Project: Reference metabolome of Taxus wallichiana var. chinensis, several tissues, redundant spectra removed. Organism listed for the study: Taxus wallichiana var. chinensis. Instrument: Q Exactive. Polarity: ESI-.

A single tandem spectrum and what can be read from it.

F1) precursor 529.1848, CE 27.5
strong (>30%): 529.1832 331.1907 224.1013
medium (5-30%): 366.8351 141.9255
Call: Tentative composition C25H34ClO10-.
